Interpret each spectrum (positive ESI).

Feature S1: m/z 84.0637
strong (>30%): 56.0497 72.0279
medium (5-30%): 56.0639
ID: Likely formula C4H6N2 ([M+H]+, ion C4H7N2+). The selected precursor is its M+1 isotope peak. (p = 0.75). Eluted at 627 s.

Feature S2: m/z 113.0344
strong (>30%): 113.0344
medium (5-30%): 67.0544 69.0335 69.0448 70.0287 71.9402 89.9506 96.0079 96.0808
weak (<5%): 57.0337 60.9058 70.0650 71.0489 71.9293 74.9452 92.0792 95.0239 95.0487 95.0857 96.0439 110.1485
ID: [M+H]+ of C4H4N2O2; best candidate, uncertain: Uracil, O=c1cc[nH]c(=O)[nH]1. Eluted at 627 s.

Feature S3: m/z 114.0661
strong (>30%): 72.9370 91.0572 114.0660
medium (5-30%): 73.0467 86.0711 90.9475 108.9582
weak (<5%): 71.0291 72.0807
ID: Ion formula probably C4H8N3O+. This spectrum alone may not be enough to confirm it. Much of the strong signal is not assigned to this ion. Eluted at 635 s.

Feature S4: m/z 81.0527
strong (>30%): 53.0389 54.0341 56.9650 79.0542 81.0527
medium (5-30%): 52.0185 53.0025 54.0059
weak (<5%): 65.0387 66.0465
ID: No confident formula. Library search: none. Eluted at 639 s.

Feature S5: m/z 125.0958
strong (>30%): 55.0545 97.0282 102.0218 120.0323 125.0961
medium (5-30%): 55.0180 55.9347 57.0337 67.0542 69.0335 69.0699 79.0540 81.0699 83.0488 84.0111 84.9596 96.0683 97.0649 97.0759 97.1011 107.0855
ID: Ion formula C8H13O+; adduct and structure open. Eluted at 641 s.

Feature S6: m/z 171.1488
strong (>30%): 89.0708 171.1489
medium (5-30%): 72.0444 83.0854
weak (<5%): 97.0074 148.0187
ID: Likely formula C9H18N2O ([M+H]+, ion C9H19N2O+). (p = 0.89). Eluted at 645 s.
Candidates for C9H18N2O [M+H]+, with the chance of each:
- 3-Cyclohexyl-1,1-dimethylurea, CN(C)C(=O)NC1CCCCC1, p=0.28
- none of these, p=0.72
Assigned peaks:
- 171.1489: C9H19N2O+ (precursor)
- 89.0708: C3H9N2O+ (loss of C6H10)
- 83.0854: C6H11+ (loss of C3H8N2O)
- 72.0444: C3H6NO+ (loss of C6H13N)

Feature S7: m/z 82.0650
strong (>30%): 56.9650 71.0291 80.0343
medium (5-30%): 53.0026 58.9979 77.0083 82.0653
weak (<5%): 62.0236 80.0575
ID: Ion formula C5H8N+; adduct and structure open. Another ion of the same compound would help confirm this. Much of the strong signal is not assigned to this ion. Eluted at 645 s.

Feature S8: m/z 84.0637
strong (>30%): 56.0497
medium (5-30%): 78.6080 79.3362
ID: Likely formula C4H6N2 ([M+H]+, ion C4H7N2+). The selected precursor is its M+1 isotope peak. (p = 0.75). Eluted at 646 s.

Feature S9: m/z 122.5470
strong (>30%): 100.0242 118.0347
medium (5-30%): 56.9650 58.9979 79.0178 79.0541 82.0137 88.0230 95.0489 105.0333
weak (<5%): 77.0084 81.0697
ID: No confident formula. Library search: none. Eluted at 650 s.

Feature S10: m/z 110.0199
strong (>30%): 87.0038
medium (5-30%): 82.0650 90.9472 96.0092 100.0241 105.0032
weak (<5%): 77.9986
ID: Probably not a sample metabolite as such: magnesium adduct ion, MgC2H4N3O+. (p = 0.92). Eluted at 650 s.

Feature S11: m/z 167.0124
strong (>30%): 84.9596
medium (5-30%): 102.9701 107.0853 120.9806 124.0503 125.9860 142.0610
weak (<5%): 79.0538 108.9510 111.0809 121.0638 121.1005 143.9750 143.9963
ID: Likely inorganic or metal-containing ion. This scan alone may not settle the call. (p = 0.78). Eluted at 651 s.

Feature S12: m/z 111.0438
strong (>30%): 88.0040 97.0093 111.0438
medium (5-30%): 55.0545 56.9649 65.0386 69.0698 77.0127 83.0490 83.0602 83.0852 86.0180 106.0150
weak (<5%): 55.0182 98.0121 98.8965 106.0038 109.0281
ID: Likely formula C6H6O2 ([M+H]+, ion C6H7O2+). Eluted at 658 s.

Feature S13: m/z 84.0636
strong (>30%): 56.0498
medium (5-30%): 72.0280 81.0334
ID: Likely formula C4H6N2 ([M+H]+, ion C4H7N2+). The selected precursor is its M+1 isotope peak. (p = 0.91). Eluted at 659 s.

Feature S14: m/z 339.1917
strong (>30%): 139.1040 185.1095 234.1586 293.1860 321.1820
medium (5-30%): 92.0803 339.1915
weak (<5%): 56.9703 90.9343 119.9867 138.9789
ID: Likely formula C20H28O3 ([M+Na]+, ion C20H28NaO3+). Another ion of the same compound would help confirm this. (p = 0.70). Eluted at 659 s.
Assigned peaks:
- 339.1915: C20H28NaO3+ (precursor)
- 321.1820: C20H26NaO2+ (loss of H2O)
- 293.1860: C19H26NaO+ (loss of CH2O2)

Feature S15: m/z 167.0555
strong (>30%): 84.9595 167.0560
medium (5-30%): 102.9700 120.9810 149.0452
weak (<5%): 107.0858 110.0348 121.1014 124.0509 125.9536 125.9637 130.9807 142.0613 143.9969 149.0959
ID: Ion formula probably C6H7N4O2+. Eluted at 664 s.

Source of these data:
Species: Homo sapiens
Preparation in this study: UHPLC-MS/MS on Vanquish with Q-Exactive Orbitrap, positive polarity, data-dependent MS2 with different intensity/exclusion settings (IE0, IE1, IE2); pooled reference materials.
Material: saliva
Method: LC-MS/MS positive, data-dependent MS2 setting IE2
Project: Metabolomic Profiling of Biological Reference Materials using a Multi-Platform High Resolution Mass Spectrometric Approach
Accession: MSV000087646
